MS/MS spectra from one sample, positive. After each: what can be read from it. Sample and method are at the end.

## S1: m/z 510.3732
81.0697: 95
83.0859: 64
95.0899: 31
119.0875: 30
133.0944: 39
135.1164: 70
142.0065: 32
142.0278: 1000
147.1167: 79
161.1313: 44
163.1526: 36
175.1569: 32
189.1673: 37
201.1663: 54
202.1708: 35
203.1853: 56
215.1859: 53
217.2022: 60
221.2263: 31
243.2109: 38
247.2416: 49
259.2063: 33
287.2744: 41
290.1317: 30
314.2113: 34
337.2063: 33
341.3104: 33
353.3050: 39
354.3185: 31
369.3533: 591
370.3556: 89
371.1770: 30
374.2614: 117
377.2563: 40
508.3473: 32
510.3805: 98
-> Mass differences fit C2H8NO4P to 369.3533. [M+H]+ of C29H52NO4P; probably CC(C)CCCC(C)C1CCC2C3CC=C4CC(OP(=O)(O)OCCN)CCC4(C)C3CCC12C or a near isomer. Class: Steroids and steroid derivatives. Retention 554 s.
Ranked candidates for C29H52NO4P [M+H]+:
CC(C)CCCC(C)C1CCC2C3CC=C4CC(OP(=O)(O)OCCN)CCC4(C)C3CCC12C (0.34)
other (0.66)

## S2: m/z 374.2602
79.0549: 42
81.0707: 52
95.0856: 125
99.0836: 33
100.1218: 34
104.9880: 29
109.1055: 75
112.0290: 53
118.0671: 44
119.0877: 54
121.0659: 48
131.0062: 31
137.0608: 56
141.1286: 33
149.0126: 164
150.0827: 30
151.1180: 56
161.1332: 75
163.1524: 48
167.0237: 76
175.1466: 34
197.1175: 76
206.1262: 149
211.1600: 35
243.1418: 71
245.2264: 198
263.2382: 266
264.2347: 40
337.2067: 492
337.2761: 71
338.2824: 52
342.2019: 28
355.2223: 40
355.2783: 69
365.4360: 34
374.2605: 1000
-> Mass differences fit HCl to 338.2824. Fragments with one fitting formula: 161.1332 C12H17+, 81.0707 C6H9+, 79.0549 C6H7+. Formula: undetermined. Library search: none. Retention 551 s.

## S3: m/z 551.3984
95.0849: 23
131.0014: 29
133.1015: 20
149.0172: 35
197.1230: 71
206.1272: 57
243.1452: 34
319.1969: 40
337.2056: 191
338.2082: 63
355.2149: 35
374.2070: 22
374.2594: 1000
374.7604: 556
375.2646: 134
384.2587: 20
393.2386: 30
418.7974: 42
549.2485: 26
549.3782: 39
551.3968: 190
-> Tentative composition C31H56N2O4P+. Another ion of the same compound would help confirm this. Retention 549 s.

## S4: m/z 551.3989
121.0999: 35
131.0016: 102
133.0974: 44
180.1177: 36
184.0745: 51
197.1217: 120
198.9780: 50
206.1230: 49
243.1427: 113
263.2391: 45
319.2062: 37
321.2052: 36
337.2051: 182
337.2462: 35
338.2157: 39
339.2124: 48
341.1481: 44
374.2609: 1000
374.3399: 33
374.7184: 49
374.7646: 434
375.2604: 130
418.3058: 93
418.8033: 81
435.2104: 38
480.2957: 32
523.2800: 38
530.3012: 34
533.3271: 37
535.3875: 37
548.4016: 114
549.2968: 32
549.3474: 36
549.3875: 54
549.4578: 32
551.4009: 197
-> Tentative composition C31H56N2O4P+. Another ion of the same compound would help confirm this. Retention 551 s.

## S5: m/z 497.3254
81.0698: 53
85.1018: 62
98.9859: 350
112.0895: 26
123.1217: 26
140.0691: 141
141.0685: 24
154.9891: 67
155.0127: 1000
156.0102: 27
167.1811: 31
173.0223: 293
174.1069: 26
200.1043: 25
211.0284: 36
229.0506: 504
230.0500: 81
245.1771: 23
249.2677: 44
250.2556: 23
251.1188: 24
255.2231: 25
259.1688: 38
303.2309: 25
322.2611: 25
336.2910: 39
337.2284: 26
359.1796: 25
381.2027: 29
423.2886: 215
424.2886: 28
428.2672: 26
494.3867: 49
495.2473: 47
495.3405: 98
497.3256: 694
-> Ion formula C24H50O8P+; adduct and structure open. Retention 555 s.

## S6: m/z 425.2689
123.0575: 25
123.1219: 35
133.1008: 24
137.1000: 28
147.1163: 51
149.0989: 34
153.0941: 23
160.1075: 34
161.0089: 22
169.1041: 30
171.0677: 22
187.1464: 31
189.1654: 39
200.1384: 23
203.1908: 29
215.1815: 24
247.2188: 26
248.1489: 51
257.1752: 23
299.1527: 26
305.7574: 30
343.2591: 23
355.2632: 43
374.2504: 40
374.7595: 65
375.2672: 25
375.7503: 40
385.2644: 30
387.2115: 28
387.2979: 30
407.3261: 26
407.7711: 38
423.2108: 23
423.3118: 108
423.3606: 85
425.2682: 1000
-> Ion formula C25H38NaO4+; adduct and structure open. Another ion of the same compound would help confirm this. Retention 543 s.

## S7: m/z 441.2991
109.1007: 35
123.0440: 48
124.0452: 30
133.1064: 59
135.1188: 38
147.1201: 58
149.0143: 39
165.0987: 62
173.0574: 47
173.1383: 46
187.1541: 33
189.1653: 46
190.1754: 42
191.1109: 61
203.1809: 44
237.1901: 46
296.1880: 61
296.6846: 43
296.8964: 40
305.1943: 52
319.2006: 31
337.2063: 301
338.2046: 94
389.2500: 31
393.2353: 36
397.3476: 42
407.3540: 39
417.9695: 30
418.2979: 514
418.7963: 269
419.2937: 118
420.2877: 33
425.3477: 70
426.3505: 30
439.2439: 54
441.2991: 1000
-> Tentative composition C21H46O7P+. A better scan would help confirm this. Much of the strong signal is not assigned to this ion. Retention 549 s.

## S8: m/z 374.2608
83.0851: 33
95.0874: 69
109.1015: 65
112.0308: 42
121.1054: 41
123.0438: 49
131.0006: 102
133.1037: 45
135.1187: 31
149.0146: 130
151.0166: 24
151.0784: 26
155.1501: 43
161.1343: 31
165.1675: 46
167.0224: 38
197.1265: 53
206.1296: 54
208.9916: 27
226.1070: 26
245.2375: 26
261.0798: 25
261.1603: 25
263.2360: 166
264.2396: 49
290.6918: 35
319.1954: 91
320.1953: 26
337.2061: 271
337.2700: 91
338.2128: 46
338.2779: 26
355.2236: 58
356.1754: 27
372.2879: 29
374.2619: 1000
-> Fragments with one fitting formula: 135.1187 C10H15+, 109.1015 C8H13+, 83.0851 C6H11+. Formula: undetermined. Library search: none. Retention 547 s.

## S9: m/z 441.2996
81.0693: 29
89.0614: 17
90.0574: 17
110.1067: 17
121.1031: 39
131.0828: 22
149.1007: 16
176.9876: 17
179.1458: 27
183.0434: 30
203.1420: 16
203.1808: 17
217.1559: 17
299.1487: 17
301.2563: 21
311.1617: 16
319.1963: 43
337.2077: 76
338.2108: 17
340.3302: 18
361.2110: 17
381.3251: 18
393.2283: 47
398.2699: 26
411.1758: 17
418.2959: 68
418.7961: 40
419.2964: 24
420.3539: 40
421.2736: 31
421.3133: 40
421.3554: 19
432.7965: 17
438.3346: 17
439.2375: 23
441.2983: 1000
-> Tentative composition C21H46O7P+. A better scan would help confirm this. Retention 546 s.

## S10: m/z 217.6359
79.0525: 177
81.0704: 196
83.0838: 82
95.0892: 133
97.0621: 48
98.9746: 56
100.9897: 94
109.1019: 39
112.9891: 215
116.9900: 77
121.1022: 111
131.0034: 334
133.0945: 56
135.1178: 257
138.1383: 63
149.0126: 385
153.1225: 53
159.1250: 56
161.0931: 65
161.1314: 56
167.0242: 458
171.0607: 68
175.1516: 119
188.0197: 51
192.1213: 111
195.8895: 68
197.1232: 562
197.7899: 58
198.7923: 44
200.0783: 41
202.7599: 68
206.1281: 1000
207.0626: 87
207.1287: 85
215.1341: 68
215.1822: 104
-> Formula: undetermined. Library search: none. Retention 548 s.

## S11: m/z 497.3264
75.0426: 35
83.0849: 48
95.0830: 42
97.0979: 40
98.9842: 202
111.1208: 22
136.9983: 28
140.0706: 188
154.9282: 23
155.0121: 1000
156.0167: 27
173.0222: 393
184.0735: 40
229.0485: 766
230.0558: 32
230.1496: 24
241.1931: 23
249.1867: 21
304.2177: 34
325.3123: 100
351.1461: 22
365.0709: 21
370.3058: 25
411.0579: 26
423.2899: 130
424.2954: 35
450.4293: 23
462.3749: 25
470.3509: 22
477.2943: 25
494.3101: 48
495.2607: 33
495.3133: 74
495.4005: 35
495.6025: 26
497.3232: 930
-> Likely the lipid LPG O-18:1 (C24H49O8P, [M+H]+). Retention 554 s.

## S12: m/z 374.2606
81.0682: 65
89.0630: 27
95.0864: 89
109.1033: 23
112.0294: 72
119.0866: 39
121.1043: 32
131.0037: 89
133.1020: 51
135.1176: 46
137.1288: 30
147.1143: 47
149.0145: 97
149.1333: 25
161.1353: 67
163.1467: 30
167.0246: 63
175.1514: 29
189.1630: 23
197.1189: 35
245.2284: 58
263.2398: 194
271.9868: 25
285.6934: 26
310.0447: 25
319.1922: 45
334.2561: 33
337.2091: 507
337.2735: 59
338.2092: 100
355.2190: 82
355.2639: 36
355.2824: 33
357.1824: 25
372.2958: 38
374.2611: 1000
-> Fragments with one fitting formula: 149.1333 C11H17+, 135.1176 C10H15+, 133.1020 C10H13+, 119.0866 C9H11+, 95.0864 C7H11+. Formula: undetermined. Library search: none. Retention 549 s.

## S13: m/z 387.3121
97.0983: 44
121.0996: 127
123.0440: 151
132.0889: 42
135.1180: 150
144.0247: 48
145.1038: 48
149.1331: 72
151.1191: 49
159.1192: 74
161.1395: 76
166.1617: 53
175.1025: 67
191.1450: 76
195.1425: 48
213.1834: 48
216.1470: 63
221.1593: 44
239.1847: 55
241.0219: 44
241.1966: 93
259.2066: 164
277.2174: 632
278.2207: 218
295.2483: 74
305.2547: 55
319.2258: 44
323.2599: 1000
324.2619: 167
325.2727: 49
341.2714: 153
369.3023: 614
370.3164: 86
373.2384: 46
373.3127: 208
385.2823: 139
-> Mass differences fit H2O to 369.3023, C2H6O to 341.2714. Fragments with one fitting formula: 161.1395 C6H17N4O+, 149.1331 C11H17+, 135.1180 C10H15+. Ranked ion formulas (unconfirmed): C23H39N4O+ (71% of fragment height). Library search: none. Retention 545 s.

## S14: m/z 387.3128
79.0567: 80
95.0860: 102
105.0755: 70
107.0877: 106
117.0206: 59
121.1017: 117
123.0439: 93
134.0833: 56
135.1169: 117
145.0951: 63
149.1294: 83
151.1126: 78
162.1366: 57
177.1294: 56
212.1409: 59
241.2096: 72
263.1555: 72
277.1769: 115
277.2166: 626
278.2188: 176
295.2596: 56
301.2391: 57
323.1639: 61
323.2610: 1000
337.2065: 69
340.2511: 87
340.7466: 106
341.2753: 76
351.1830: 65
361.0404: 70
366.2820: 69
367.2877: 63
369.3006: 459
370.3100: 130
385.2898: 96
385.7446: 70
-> Mass differences fit H2O to 369.3006. Fragments with one fitting formula: 121.1017 C9H13+, 95.0860 C7H11+. Ranked ion formulas (unconfirmed): C22H43O5+ (46% of fragment height); C23H39N4O+ (64% of fragment height). Top candidate: [M+H]+ of C22H42O5. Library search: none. Retention 547 s.

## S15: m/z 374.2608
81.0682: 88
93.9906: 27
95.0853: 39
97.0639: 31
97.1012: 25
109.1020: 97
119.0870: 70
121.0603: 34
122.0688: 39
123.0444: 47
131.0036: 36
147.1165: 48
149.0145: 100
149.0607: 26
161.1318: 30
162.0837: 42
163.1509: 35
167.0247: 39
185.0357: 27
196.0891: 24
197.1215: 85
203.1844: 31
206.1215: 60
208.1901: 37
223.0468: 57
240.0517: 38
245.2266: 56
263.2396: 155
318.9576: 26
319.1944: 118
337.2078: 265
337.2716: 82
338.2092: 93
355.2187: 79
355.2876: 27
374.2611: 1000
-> Fragments with one fitting formula: 119.0870 C9H11+, 109.1020 C8H13+, 97.1012 C7H13+. Formula: undetermined. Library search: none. Retention 550 s.

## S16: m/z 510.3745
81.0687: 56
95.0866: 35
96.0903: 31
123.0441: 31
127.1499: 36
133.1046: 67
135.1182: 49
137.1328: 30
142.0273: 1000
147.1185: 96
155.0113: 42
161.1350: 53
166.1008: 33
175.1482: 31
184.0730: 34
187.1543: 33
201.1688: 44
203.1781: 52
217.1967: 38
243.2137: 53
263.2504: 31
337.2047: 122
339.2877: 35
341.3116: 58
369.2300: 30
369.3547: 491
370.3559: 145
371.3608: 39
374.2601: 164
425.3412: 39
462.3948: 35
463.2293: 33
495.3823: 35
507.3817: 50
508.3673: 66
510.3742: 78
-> Mass differences fit C2H8NO4P to 369.3547. [M+H]+ of C29H52NO4P; probably CC(C)CCCC(C)C1CCC2C3CC=C4CC(OP(=O)(O)OCCN)CCC4(C)C3CCC12C or a near isomer. Retention 553 s.
Ranked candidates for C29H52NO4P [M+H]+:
CC(C)CCCC(C)C1CCC2C3CC=C4CC(OP(=O)(O)OCCN)CCC4(C)C3CCC12C (0.34)
other (0.66)

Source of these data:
Organism: Mus musculus
MS platform: maXis
Preparation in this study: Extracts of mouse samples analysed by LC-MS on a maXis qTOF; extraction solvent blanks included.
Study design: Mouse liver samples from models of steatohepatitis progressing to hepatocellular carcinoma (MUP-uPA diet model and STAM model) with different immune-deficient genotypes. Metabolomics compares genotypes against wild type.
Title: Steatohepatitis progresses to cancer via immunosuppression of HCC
